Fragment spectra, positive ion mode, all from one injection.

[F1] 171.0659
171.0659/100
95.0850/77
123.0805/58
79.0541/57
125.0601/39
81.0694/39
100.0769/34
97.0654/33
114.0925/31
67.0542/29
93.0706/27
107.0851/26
Best ion formula, uncertain: C8H11O4+. The spectrum may be mixed. Elutes at 3.1 min. Energy setting: 20.
Peaks:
- 67.0542: C5H7+
- 79.0541: C6H7+ loss of C2H4O4
- 81.0694: C6H9+ loss of C2H2O4
- 93.0706: C7H9+ loss of CH2O4
- 97.0654: C6H9O+ loss of C2H2O3
- 125.0601: C7H9O2+ loss of CH2O2
- 171.0659: precursor

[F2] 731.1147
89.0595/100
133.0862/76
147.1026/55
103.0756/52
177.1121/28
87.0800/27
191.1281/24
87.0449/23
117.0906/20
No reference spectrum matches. Tentative formulas, best first: C25H31O25+ 0.25. Small ions: 89.0595 C4H9O2+, 87.0449 C4H7O2+. Possible markers: 89.0595 (polyethylene glycol unit). The spectrum may be mixed. Elutes at 3.2 min. Energy setting: 20.

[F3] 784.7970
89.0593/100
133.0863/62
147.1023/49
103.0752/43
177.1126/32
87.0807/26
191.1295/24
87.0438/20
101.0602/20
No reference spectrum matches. No formula scored well. Small ions: 89.0593 C4H9O2+, 87.0438 C4H7O2+. Possible markers: 89.0593 (polyethylene glycol unit). The spectrum may be mixed. Elutes at 3.2 min. Energy setting: 20.

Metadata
Source: Homo sapiens
Acquired on: Bruker Impact II QqTOF
Preparation in this study: Serum extracted with methanol and methyl tert-butyl ether, polar phase reconstituted in acetonitrile/water; HILIC (SeQuant ZIC-pHILIC) LC-MS/MS on Bruker Impact II QqTOF, data-dependent acquisition, positive mode.
Method: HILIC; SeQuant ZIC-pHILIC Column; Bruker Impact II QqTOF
Clinical group: decompensated NAFLD-related cirrhosis
Material: serum
Sample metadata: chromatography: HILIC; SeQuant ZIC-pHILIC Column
Project: Cirrhosis-related metabolomics study
